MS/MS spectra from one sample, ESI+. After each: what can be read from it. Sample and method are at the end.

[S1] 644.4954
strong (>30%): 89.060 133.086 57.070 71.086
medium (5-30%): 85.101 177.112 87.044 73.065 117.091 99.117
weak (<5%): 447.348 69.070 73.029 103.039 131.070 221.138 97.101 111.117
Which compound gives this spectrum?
Tentatively CCCCCCCCCCCCOCCOCCOCCOCCOCCOCCOCCOCCOCCOCCO or a related isomer (C32H66O11, [M+NH4]+). Class: Organooxygen compounds. Eluted at 403 s.
Structure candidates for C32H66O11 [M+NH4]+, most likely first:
- 54% CCCCCCCCCCCCOCCOCCOCCOCCOCCOCCOCCOCCOCCOCCO
- 46% something else
Assigned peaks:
- 57.070 = C4H9+
- 69.070 = C5H9+
- 71.086 = C5H11+
- 73.065 = C4H9O+
- 85.101 = C6H13+
- 87.044 = C4H7O2+
- 89.060 = C4H9O2+
- 99.117 = C7H15+
- 117.091 = C6H13O2+
- 133.086 = C6H13O3+
- 177.112 = C8H17O4+

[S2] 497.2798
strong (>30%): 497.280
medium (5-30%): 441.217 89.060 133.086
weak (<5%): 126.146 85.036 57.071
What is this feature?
Best ion formula, uncertain: C32H37N2O3+. Eluted at 462 s.
Assigned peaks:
- 57.071 = C4H9+
- 441.217 = C28H29N2O3+ (C4H8 lost)
- 497.280 = C32H37N2O3+ (precursor)

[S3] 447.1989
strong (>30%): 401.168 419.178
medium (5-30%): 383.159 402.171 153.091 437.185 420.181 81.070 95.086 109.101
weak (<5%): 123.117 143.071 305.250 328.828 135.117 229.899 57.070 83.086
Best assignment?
Small ions: 153.091 C9H13O2+, 109.101 C8H13+, 95.086 C7H11+, 81.070 C6H9+. Eluted at 384 s.

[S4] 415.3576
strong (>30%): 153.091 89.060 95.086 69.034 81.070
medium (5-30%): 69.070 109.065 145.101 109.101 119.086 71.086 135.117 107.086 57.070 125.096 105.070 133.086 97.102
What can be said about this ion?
Likely formula C28H46O2 ([M+H]+, ion C28H47O2+). Eluted at 458 s.
Assigned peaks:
- 57.070 = C4H9+
- 69.034 = C4H5O+
- 69.070 = C5H9+
- 71.086 = C5H11+
- 81.070 = C6H9+
- 95.086 = C7H11+
- 97.102 = C7H13+
- 105.070 = C8H9+
- 107.086 = C8H11+
- 109.065 = C7H9O+
- 109.101 = C8H13+
- 119.086 = C9H11+
- 125.096 = C8H13O+
- 135.117 = C10H15+
- 145.101 = C11H13+
- 153.091 = C9H13O2+

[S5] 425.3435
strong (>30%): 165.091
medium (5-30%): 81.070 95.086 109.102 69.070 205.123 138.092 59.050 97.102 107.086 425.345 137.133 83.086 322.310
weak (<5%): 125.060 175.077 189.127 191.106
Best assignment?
Tentatively alpha-Tocotrienol, CC(C)=CCCC(C)=CCCC(C)=CCCC1(C)CCc2c(C)c(O)c(C)c(C)c2O1 (C29H44O2, [M+H]+). Eluted at 385 s.
Structure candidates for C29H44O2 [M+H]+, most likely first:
- 59% alpha-Tocotrienol, CC(C)=CCCC(C)=CCCC(C)=CCCC1(C)CCc2c(C)c(O)c(C)c(C)c2O1
- 6% C=CC(=C(C)CCC=C(C)CCCC(C)C)C1(C)CCc2c(C)c(O)c(C)c(C)c2O1
- 5% C=C(CCC=C(C)CCC=C(C)CCC=C(C)C)CCc1c(C)c(O)c(C)c(C)c1O
- 30% something else
Assigned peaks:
- 59.050 = C3H7O+
- 69.070 = C5H9+
- 81.070 = C6H9+
- 83.086 = C6H11+
- 95.086 = C7H11+
- 97.102 = C7H13+
- 107.086 = C8H11+
- 109.102 = C8H13+
- 125.060 = C7H9O2+
- 137.133 = C10H17+
- 165.091 = C10H13O2+
- 189.127 = C13H17O+
- 205.123 = C13H17O2+
- 425.345 = C29H45O2+ (precursor)

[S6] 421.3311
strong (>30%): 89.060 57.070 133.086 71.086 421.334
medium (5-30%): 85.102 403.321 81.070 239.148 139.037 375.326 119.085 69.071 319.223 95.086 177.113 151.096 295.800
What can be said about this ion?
Best ion formula, uncertain: C26H45O4+. A better scan would help confirm this. Eluted at 459 s.
Assigned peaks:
- 57.070 = C4H9+
- 69.071 = C5H9+
- 71.086 = C5H11+
- 81.070 = C6H9+
- 85.102 = C6H13+
- 95.086 = C7H11+
- 119.085 = C9H11+
- 151.096 = C6H15O4+
- 375.326 = C25H43O2+ (CH2O2 lost)
- 403.321 = C26H43O3+ (H2O lost)
- 421.334 = C26H45O4+ (precursor)

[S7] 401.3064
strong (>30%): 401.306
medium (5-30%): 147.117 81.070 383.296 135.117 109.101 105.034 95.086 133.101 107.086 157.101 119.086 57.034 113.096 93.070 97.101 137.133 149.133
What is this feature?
Best ion formula, uncertain: C26H41O3+. Class: Steroids and steroid derivatives. A better scan would help confirm this. Eluted at 381 s.
Structure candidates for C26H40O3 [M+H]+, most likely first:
- 6% CCC(=O)CCC(C)C1CCC2C3CCC4=CC(=O)CCC4(C)C3(O)CCC12C
- 5% CCC(=O)CCC(C)C1CCC2C3C(=O)C=C4CC(O)CCC4(C)C3CCC12C (in silico)
- 89% something else
Assigned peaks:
- 57.034 = C3H5O+
- 81.070 = C6H9+
- 93.070 = C7H9+
- 95.086 = C7H11+
- 97.101 = C7H13+
- 105.034 = C7H5O+
- 107.086 = C8H11+
- 109.101 = C8H13+
- 113.096 = C7H13O+
- 119.086 = C9H11+
- 133.101 = C10H13+
- 135.117 = C10H15+
- 137.133 = C10H17+
- 147.117 = C11H15+
- 149.133 = C11H17+
- 157.101 = C12H13+
- 383.296 = C26H39O2+ (H2O lost)
- 401.306 = C26H41O3+ (precursor)

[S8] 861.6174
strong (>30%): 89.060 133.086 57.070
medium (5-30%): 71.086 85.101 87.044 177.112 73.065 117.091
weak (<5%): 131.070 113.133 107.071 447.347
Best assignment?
Tentatively CCCCCCCCCCCCCOCCOCCOCCOCCOCCOCCOCCOCCOCCOCCOCCOCCOCCOCCOCCO or a related isomer (C43H88O16, [M+H]+). Class: Organooxygen compounds. Eluted at 422 s.
Structure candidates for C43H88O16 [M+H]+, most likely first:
- 58% CCCCCCCCCCCCCOCCOCCOCCOCCOCCOCCOCCOCCOCCOCCOCCOCCOCCOCCOCCO
- 12% CC(C)CCCCCCCCCCOCCOCCOCCOCCOCCOCCOCCOCCOCCOCCOCCOCCOCCOCCOCCO
- 30% something else
Assigned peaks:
- 57.070 = C4H9+
- 71.086 = C5H11+
- 73.065 = C4H9O+
- 85.101 = C6H13+
- 87.044 = C4H7O2+
- 89.060 = C4H9O2+
- 117.091 = C6H13O2+
- 131.070 = C6H11O3+
- 133.086 = C6H13O3+
- 177.112 = C8H17O4+

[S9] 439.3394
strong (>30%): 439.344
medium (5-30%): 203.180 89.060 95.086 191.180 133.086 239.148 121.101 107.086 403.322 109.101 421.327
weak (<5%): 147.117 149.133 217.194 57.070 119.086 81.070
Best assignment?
Small ions: 149.133 C11H17+, 147.117 C11H15+, 133.086 C6H13O3+, 121.101 C9H13+, 119.086 C9H11+, 109.101 C8H13+, 107.086 C8H11+, 95.086 C7H11+, 89.060 C4H9O2+, 81.070 C6H9+, 57.070 C4H9+. Commonly read as 133.086 (polyethylene glycol unit), 89.060 (polyethylene glycol unit), though other structures fit. Formula candidates: C24H48NaO5+, score 0.17. Eluted at 458 s.

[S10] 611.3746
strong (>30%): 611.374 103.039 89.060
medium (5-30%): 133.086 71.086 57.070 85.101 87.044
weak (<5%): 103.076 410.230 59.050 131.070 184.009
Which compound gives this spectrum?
Small ions: 133.086 C6H13O3+, 131.070 C6H11O3+, 103.076 C5H11O2+, 103.039 C4H7O3+, 89.060 C4H9O2+, 87.044 C4H7O2+, 85.101 C6H13+, 71.086 C5H11+, 59.050 C3H7O+, 57.070 C4H9+. Commonly read as 133.086 (polyethylene glycol unit), 89.060 (polyethylene glycol unit), though other structures fit. Formula candidates: C28H55N2O12+, score 0.26. Eluted at 441 s.

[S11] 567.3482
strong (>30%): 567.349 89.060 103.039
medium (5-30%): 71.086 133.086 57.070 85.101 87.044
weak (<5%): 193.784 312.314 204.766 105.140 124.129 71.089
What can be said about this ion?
Small ions: 133.086 C6H13O3+, 103.039 C4H7O3+, 89.060 C4H9O2+, 87.044 C4H7O2+, 85.101 C6H13+, 71.086 C5H11+, 57.070 C4H9+. Commonly read as 133.086 (polyethylene glycol unit), 89.060 (polyethylene glycol unit), though other structures fit. Formula candidates: C26H51N2O11+, score 0.25. Eluted at 443 s.

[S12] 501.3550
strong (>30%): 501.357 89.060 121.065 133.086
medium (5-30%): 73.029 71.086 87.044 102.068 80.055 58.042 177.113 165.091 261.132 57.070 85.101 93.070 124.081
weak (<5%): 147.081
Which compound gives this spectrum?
Small ions: 165.091 C10H13O2+, 133.086 C6H13O3+, 121.065 C8H9O+, 93.070 C7H9+, 89.060 C4H9O2+, 87.044 C4H7O2+, 85.101 C6H13+, 73.029 C3H5O2+, 71.086 C5H11+, 57.070 C4H9+. Commonly read as 133.086 (polyethylene glycol unit), 89.060 (polyethylene glycol unit), though other structures fit. Eluted at 388 s.

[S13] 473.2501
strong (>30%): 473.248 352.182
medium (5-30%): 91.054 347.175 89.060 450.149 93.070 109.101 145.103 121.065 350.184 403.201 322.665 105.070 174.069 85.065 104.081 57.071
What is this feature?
Small ions: 121.065 C8H9O+, 109.101 C8H13+, 105.070 C8H9+, 93.070 C7H9+, 91.054 C7H7+, 89.060 C4H9O2+, 85.065 C5H9O+, 57.071 C4H9+. Commonly read as 91.054 (benzyl or tropylium), 89.060 (polyethylene glycol unit), though other structures fit. Eluted at 386 s.

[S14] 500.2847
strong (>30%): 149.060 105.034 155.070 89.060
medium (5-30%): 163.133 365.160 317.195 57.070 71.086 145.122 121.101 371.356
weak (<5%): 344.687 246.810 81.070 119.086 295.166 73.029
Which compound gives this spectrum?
Small ions: 163.133 C8H19O3+, 155.070 C8H11O3+, 121.101 C9H13+, 89.060 C4H9O2+, 71.086 C5H11+, 57.070 C4H9+. Commonly read as 89.060 (polyethylene glycol unit), though other structures fit. Formula candidates: C25H42NO9+, score 0.36. Eluted at 381 s.

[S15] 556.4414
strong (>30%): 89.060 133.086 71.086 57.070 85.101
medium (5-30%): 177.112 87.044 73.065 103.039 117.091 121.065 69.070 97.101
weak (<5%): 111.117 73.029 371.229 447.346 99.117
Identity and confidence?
Likely Octaethylene glycol monododecyl ether, CCCCCCCCCCCCOCCOCCOCCOCCOCCOCCOCCOCCO or a close isomer (C28H58O9, [M+NH4]+). Class: Organooxygen compounds. Eluted at 403 s.
Structure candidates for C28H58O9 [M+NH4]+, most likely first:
- 74% Octaethylene glycol monododecyl ether, CCCCCCCCCCCCOCCOCCOCCOCCOCCOCCOCCOCCO
- 26% something else
Assigned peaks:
- 57.070 = C4H9+
- 69.070 = C5H9+
- 71.086 = C5H11+
- 73.029 = C3H5O2+
- 73.065 = C4H9O+
- 85.101 = C6H13+
- 87.044 = C4H7O2+
- 89.060 = C4H9O2+
- 97.101 = C7H13+
- 103.039 = C4H7O3+
- 111.117 = C8H15+
- 117.091 = C6H13O2+
- 121.065 = C8H9O+
- 133.086 = C6H13O3+
- 177.112 = C8H17O4+
- 371.229 = C16H35O9+ (C12H27N lost)

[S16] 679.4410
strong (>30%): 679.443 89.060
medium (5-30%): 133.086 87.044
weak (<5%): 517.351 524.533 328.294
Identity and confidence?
Best ion formula, uncertain: C33H68KO11+. This ion alone may not settle the call. Eluted at 436 s.
Assigned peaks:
- 87.044 = C4H7O2+
- 89.060 = C4H9O2+
- 133.086 = C6H13O3+
- 517.351 = C26H54KO7+ (C7H14O4 lost)
- 679.443 = C33H68KO11+ (precursor)

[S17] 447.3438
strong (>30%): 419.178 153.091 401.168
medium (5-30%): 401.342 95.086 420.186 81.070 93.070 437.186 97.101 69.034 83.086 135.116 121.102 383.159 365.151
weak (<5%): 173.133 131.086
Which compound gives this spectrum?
Small ions: 153.091 C9H13O2+, 121.102 C9H13+, 97.101 C7H13+, 95.086 C7H11+, 93.070 C7H9+, 83.086 C6H11+, 81.070 C6H9+, 69.034 C4H5O+. Eluted at 379 s.

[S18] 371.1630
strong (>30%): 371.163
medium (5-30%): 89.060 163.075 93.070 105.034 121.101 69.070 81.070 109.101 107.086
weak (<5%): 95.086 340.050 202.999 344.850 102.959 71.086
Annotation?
Small ions: 121.101 C9H13+, 109.101 C8H13+, 107.086 C8H11+, 95.086 C7H11+, 93.070 C7H9+, 89.060 C4H9O2+, 81.070 C6H9+, 71.086 C5H11+, 69.070 C5H9+. Commonly read as 89.060 (polyethylene glycol unit), though other structures fit. Formula candidates: C25H23O3+, score 0.18. Eluted at 380 s.

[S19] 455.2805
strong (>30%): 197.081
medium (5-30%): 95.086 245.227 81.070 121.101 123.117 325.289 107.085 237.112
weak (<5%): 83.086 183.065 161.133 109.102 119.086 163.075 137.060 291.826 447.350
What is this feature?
Small ions: 123.117 C9H15+, 121.101 C9H13+, 107.085 C8H11+, 95.086 C7H11+, 81.070 C6H9+. Formula candidates: C28H39O5+, score 0.29. Eluted at 466 s.

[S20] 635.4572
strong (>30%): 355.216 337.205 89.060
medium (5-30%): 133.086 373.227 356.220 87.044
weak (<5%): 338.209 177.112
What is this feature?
Small ions: 133.086 C6H13O3+, 89.060 C4H9O2+, 87.044 C4H7O2+. Commonly read as 133.086 (polyethylene glycol unit), 89.060 (polyethylene glycol unit), though other structures fit. Eluted at 432 s.

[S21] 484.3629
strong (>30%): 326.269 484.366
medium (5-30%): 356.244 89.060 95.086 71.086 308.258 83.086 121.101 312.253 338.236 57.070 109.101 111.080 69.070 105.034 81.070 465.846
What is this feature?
Best ion formula, uncertain: C27H50NO6+. Eluted at 384 s.
Assigned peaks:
- 57.070 = C4H9+
- 69.070 = C5H9+
- 71.086 = C5H11+
- 81.070 = C6H9+
- 83.086 = C6H11+
- 95.086 = C7H11+
- 105.034 = C7H5O+
- 109.101 = C8H13+
- 111.080 = C7H11O+
- 121.101 = C9H13+
- 308.258 = C19H34NO2+ (C8H16O4 lost)
- 312.253 = C18H34NO3+ (C9H16O3 lost)
- 326.269 = C19H36NO3+ (C8H14O3 lost)
- 356.244 = C19H34NO5+ (C8H16O lost)
- 484.366 = C27H50NO6+ (precursor)

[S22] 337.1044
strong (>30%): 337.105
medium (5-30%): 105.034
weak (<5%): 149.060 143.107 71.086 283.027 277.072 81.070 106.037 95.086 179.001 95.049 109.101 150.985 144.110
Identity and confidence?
Likely Diethylene glycol dibenzoate, O=C(OCCOCCOC(=O)c1ccccc1)c1ccccc1 (C18H18O5, [M+Na]+). Eluted at 377 s.
Structure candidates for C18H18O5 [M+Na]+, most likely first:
- 77% Diethylene glycol dibenzoate, O=C(OCCOCCOC(=O)c1ccccc1)c1ccccc1
- 23% something else
Assigned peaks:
- 71.086 = C5H11+
- 81.070 = C6H9+
- 95.049 = C6H7O+
- 95.086 = C7H11+
- 105.034 = C7H5O+ benzoyl
- 109.101 = C8H13+
- 149.060 = C9H9O2+ (C9H9NaO3 lost)
- 337.105 = C18H18NaO5+ (precursor)

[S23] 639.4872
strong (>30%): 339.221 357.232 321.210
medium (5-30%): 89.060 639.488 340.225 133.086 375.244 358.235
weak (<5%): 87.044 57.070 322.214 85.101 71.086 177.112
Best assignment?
Small ions: 133.086 C6H13O3+, 89.060 C4H9O2+. Formula candidates: C34H73O6P2+, score 0.27. Eluted at 420 s.

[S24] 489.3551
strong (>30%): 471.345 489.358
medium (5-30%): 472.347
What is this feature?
Best ion formula, uncertain: C28H50NaO5+. Eluted at 468 s.
Assigned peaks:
- 471.345 = C28H48NaO4+ (H2O lost)
- 489.358 = C28H50NaO5+ (precursor)

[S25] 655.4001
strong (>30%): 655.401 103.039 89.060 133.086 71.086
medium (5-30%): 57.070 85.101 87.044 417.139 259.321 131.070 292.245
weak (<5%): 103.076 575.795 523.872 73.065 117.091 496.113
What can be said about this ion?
Small ions: 133.086 C6H13O3+, 117.091 C6H13O2+, 103.076 C5H11O2+, 103.039 C4H7O3+, 89.060 C4H9O2+, 87.044 C4H7O2+, 85.101 C6H13+, 73.065 C4H9O+, 71.086 C5H11+, 57.070 C4H9+. Commonly read as 133.086 (polyethylene glycol unit), 89.060 (polyethylene glycol unit), though other structures fit. Eluted at 440 s.

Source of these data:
Source: Homo sapiens
MS platform: Q Exactive
Extract: 100% water
Material: feces
Swab type: S3
Method: C18 RP-UHPLC Q Exactive positive
Study: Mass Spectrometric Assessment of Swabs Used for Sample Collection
